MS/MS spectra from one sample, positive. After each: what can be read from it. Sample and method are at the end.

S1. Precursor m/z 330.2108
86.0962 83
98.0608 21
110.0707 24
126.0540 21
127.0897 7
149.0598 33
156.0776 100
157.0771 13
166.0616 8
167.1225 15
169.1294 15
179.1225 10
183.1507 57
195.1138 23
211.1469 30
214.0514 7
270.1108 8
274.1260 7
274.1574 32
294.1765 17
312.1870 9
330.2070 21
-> Small ions: 98.0608 C5H8NO+, 86.0962 C5H12N+. Formula: undetermined. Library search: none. Elutes at 2.0 min.

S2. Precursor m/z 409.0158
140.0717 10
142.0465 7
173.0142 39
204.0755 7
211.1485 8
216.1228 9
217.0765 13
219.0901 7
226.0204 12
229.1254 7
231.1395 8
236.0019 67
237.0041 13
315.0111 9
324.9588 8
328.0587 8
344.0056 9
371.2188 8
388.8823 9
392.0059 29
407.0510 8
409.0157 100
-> [M+H]+ of C16H12N2O7S2; best candidate, uncertain: Food Yellow 3 free acid, O=S(=O)(O)c1ccc(N=Nc2c(O)ccc3cc(S(=O)(=O)O)ccc23)cc1. Elutes at 2.3 min.

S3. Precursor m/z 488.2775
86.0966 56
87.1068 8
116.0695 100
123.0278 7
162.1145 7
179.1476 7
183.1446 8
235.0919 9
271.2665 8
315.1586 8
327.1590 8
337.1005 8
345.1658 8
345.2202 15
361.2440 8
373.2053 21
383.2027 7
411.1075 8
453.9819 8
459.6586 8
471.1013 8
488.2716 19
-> Small ions: 116.0695 C5H10NO2+, 86.0966 C5H12N+. Formula: undetermined. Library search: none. Elutes at 4.8 min.

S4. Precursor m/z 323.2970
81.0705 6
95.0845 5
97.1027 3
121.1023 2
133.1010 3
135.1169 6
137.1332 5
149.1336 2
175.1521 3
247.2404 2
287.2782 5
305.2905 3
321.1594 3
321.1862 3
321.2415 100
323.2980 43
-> Tentative composition C21H39O2+. This scan alone may not settle the call. Some main peaks are unassigned, so the spectrum may be mixed. Elutes at 6.5 min.

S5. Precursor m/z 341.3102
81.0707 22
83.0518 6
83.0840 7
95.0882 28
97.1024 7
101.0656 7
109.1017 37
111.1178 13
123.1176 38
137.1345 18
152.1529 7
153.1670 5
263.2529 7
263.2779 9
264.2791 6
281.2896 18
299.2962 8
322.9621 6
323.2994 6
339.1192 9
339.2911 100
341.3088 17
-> Precursor loses C2H4O2 to 281.2896. Small ions: 123.1176 C9H15+, 111.1178 C8H15+, 109.1017 C8H13+, 97.1024 C7H13+, 81.0707 C6H9+. Formula: undetermined. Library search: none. Elutes at 7.4 min.

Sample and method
Species: Homo sapiens
MS platform: impact
Study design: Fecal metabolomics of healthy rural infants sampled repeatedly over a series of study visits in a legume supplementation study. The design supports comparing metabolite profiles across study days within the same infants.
This injection: extract: ethanol-water (9:1); clinical group: healthy; material: feces; time: day 6; method: C18 reverse phase, ESI positive, Maxis Impact HD
Study: Malawi Legume Study
